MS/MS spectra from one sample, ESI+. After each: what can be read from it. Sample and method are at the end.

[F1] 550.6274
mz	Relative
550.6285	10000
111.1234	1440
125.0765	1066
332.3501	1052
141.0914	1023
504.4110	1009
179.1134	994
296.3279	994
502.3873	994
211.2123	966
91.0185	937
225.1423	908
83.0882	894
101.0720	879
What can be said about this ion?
Tentative composition C38H80N+. Retention 10.4 min.

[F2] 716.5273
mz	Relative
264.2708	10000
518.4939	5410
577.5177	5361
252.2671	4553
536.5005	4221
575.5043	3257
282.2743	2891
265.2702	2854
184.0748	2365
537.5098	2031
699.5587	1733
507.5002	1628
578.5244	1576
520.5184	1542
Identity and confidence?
Tentative composition C39H75NO8P+. A better scan would help confirm this. Estimated probability 0.74. Retention 10.9 min.
Annotated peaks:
- 184.0748 C12H10NO+
- 252.2671 C17H34N+
- 518.4939 C34H64NO2+
- 536.5005 C34H66NO3+
- 575.5043 C37H67O4+
- 577.5177 C37H69O4+

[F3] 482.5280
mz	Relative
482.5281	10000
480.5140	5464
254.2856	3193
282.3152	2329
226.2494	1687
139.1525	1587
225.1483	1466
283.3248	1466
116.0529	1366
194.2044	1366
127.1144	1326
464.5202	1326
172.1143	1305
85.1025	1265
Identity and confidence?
Tentative composition C32H68NO+. A better scan would help confirm this. Retention 9.6 min.

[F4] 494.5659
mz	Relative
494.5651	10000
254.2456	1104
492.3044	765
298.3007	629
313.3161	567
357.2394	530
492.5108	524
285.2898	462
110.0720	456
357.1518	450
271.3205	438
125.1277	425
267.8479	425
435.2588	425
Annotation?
Tentative composition C34H72N+. Retention 11.3 min.

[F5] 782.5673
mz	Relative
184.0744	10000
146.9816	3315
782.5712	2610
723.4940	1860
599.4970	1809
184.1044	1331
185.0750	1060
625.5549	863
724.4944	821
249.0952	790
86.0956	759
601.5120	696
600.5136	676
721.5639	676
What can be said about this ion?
Likely the lipid PC 36:4 (C44H80NO8P, [M+H]+). Estimated probability 0.88. Retention 10.2 min.
Annotated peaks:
- 86.0956 C5H12N+
- 625.5549 C42H73O3+
- 723.4940 C41H72O8P+
- 782.5712 C44H81NO8P+ (precursor)

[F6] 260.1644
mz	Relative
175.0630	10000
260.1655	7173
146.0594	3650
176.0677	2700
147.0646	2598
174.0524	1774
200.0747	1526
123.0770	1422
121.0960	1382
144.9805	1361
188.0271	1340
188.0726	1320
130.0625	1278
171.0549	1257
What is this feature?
Likely formula C16H21NO2 ([M+H]+, ion C16H22NO2+). Some main peaks are unassigned, so the spectrum may be mixed. Retention 8.9 min.

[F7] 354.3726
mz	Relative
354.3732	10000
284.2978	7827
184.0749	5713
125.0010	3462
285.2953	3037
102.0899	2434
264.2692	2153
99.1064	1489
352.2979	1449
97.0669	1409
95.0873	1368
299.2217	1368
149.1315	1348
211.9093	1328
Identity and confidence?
Unknown. Retention 10.4 min.

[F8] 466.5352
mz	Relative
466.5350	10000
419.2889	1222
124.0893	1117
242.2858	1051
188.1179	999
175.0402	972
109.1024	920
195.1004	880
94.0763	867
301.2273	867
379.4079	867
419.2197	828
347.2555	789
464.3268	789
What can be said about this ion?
Tentative composition C32H68N+. Retention 9.2 min.

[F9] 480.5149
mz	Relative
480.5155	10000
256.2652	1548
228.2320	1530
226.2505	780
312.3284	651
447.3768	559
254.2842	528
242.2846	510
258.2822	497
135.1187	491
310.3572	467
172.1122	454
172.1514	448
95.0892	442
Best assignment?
Tentative composition C32H66NO+. Retention 10.0 min.

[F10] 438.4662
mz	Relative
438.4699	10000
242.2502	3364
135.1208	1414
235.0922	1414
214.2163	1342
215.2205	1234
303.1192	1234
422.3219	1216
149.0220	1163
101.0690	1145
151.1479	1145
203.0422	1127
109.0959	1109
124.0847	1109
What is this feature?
Fragments with one fitting formula: 151.1479 C11H19+. Retention 11.0 min.

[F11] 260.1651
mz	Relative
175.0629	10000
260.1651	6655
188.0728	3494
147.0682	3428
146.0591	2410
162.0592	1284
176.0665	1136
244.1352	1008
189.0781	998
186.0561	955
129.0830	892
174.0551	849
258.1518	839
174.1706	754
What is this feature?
Likely formula C16H21NO2 ([M+H]+, ion C16H22NO2+). Class: Quinolines and derivatives. Estimated probability 0.86. Retention 10.7 min.
Chance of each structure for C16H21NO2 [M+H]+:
- 2-heptyl-3-hydroxy-4(1H)-Quinolone, CCCCCCCc1nc2ccccc2c(O)c1O, p=0.31
- not listed, p=0.69
Annotated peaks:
- 146.0591 C9H8NO+
- 147.0682 C9H9NO+•
- 174.0551 C10H8NO2+
- 175.0629 C10H9NO2+•
- 260.1651 C16H22NO2+ (precursor)

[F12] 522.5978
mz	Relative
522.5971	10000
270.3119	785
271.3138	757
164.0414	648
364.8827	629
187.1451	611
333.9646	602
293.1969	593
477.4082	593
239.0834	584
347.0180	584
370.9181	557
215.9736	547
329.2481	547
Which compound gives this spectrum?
Tentative composition C36H76N+. Retention 8.4 min.

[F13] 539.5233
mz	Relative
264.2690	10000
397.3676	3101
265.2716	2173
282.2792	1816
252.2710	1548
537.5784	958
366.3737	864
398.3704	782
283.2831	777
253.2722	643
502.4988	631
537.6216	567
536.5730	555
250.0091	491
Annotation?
Likely the lipid Cer 34:1;O2 (C34H67NO3, [M+H]+). The selected precursor is its M+1 isotope peak. Estimated probability 0.70. Retention 9.0 min.

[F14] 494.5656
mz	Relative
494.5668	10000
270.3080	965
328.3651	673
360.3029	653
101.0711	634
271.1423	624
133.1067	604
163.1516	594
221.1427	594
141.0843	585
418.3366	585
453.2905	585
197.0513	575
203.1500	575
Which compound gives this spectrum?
Tentative composition C34H72N+. Retention 9.8 min.

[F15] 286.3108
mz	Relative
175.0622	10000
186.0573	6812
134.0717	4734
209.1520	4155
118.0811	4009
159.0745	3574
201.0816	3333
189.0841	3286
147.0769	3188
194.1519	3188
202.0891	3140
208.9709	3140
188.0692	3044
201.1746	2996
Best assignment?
Tentative composition C18H40NO+. Some main peaks are unassigned, so the spectrum may be mixed. Retention 10.4 min.

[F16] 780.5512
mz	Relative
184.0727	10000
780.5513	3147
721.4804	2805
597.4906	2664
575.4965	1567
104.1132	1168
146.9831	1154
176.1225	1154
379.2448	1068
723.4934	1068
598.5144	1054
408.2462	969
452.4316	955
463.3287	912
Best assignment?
Tentative composition C44H79NO8P+. Estimated probability 0.74. Retention 9.1 min.
Annotated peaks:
- 146.9831 C4H4O4P+
- 184.0727 C5H15NO4P+
- 379.2448 C22H35O5+
- 721.4804 C41H70O8P+
- 723.4934 C41H72O8P+
- 780.5513 C44H79NO8P+ (precursor)

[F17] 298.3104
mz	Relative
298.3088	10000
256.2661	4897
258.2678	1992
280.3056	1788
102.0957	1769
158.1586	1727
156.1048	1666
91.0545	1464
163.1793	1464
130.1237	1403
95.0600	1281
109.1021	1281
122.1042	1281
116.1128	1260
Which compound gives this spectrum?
Tentative composition C19H40NO+. Some main peaks are unassigned, so the spectrum may be mixed. Retention 9.5 min.

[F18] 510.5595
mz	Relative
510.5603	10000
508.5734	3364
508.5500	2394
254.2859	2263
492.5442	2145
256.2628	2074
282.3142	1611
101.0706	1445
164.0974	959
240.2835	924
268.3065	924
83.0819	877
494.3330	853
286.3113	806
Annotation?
Tentative composition C34H72NO+. A better scan would help confirm this. Retention 11.0 min.

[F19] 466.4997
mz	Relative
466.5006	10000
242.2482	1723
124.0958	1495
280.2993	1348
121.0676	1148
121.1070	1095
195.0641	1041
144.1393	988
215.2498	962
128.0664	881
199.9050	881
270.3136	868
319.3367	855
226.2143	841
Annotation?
Tentative composition C31H64NO+. A better scan would help confirm this. Retention 11.3 min.

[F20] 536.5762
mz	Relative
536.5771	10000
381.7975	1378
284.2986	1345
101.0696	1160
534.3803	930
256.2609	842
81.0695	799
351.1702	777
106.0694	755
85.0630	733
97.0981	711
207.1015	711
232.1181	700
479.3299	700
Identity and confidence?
Tentative composition C36H74NO+. A better scan would help confirm this. Retention 10.9 min.

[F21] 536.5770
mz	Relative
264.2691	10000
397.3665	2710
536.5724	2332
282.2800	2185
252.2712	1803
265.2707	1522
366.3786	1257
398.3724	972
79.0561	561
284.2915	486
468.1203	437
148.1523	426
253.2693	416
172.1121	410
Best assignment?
Tentative composition C36H74NO+. Estimated probability 0.57. Retention 9.0 min.
Annotated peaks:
- 264.2691 C18H34N+
- 282.2800 C18H36NO+
- 536.5724 C36H74NO+ (precursor)

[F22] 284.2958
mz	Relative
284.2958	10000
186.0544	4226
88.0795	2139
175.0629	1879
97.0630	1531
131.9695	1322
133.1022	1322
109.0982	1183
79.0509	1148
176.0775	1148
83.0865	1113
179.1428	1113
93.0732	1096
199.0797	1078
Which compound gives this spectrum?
Tentative composition C18H38NO+. A better scan would help confirm this. Some main peaks are unassigned, so the spectrum may be mixed. Retention 9.2 min.

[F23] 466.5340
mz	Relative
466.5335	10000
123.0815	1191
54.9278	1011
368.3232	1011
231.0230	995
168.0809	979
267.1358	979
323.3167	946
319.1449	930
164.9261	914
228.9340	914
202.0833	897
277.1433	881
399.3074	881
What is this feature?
Tentative composition C32H68N+. Retention 8.8 min.

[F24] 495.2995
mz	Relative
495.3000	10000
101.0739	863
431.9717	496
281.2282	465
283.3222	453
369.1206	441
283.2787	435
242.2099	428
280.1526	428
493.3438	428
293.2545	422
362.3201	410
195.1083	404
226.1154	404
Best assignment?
Tentative composition C29H45NaO3P+. This ion alone may not settle the call. Retention 10.0 min.

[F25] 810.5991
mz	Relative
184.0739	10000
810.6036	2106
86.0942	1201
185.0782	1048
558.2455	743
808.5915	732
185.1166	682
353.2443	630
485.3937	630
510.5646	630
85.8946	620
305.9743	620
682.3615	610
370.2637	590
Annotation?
Likely the lipid PC 38:4 (C46H84NO8P, [M+H]+). Estimated probability 0.77. Retention 8.8 min.
Annotated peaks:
- 184.0739 C5H15NO4P+
- 185.1166 C10H17O3+
- 810.6036 C46H85NO8P+ (precursor)

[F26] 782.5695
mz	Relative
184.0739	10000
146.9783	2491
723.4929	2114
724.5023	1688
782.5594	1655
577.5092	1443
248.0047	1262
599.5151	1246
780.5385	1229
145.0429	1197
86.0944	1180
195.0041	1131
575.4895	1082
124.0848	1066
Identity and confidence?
Likely formula C44H80NO8P ([M+H]+, ion C44H81NO8P+). Class: Glycerophospholipids. Estimated probability 0.74. Retention 10.7 min.
Annotated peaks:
- 195.0041 C5H8O6P+
- 723.4929 C41H72O8P+
- 724.5023 C41H73O8P+•
- 782.5594 C44H81NO8P+ (precursor)

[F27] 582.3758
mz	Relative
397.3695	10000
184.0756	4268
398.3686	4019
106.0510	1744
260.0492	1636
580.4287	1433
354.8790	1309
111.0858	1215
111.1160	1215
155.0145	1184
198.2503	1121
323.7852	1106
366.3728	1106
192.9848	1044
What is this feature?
A weak lead: LPS 22:0, C28H56NO9P, [M+H]+. Estimated probability 0.57. Retention 9.2 min.
Annotated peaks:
- 111.1160 C8H15+
- 184.0756 C12H10NO+
- 366.3728 C24H48NO+
- 397.3695 C25H49O3+

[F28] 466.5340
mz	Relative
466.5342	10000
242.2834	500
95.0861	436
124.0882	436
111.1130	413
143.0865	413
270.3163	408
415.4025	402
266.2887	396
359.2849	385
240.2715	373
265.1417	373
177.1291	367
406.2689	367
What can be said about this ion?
Tentative composition C32H68N+. Retention 9.8 min.

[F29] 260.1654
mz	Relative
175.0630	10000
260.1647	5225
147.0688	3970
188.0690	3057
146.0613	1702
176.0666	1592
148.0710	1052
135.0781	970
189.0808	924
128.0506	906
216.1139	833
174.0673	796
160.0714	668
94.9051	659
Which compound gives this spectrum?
Likely 2-heptyl-3-hydroxy-4(1H)-Quinolone, CCCCCCCc1nc2ccccc2c(O)c1O or a close isomer (C16H21NO2, [M+H]+). Class: Quinolines and derivatives. Estimated probability 0.74. Retention 10.2 min.
Chance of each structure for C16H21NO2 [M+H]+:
- 2-heptyl-3-hydroxy-4(1H)-Quinolone, CCCCCCCc1nc2ccccc2c(O)c1O, p=0.43
- not listed, p=0.57
Annotated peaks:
- 147.0688 C9H9NO+•
- 175.0630 C10H9NO2+•
- 188.0690 C11H10NO2+
- 260.1647 C16H22NO2+ (precursor)

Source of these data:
Source: Pseudomonas aeruginosa
Mass spectrometer: maXis
Run details: treatment: no bicarbonate (control); strain: PACF08
Study: Bicarbonate and Pseudomonas 3D
